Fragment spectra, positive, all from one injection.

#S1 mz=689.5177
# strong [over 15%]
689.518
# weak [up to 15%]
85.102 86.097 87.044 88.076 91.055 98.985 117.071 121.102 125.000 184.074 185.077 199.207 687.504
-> Ion formula probably C37H74N2O7P+. Retention 4.5 min.
Assigned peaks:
- 85.102 = C6H13+
- 86.097 = C5H12N+
- 87.044 = C4H7O2+
- 88.076 = C4H10NO+
- 91.055 = C7H7+
- 98.985 = H4O4P+
- 117.071 = C9H9+
- 121.102 = C9H13+
- 125.000 = C2H6O4P+
- 199.207 = C13H27O+
- 689.518 = C37H74N2O7P+ precursor

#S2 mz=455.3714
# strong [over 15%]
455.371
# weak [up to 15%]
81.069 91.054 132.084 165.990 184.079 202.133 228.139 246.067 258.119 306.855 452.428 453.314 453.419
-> No formula scored well. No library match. Retention 4.6 min.

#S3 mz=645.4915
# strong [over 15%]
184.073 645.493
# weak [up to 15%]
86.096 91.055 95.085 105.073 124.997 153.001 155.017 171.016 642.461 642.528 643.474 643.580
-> No formula scored well. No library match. Retention 4.6 min.

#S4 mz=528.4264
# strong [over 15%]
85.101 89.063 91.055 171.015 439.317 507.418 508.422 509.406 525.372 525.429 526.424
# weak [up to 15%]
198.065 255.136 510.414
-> Neutral losses: H2O to 510.414, HF to 508.422. No formula scored well. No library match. Retention 4.6 min.

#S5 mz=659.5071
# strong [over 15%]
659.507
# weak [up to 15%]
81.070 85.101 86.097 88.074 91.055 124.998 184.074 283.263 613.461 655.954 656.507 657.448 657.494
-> Neutral losses: C2H6O to 613.461. No formula scored well. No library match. Retention 4.7 min.

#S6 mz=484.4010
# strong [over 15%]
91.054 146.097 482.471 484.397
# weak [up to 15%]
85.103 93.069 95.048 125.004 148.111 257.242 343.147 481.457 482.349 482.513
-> Candidate ion formulas, none certain: C28H54NO5+ (score 0.24, explains 41%). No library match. Retention 4.7 min.

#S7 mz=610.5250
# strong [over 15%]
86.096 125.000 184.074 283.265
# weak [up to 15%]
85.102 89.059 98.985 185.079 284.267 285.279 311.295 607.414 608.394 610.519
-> No formula scored well. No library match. Retention 4.7 min.

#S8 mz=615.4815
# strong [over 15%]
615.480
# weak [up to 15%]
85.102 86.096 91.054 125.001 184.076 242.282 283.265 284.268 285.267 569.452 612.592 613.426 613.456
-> No formula scored well. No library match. Retention 4.7 min.

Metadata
Instrument: maXis
Preparation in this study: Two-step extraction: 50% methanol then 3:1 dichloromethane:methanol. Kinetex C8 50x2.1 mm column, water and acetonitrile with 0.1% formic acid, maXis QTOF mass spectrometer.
Run type: pooled QC
Dataset: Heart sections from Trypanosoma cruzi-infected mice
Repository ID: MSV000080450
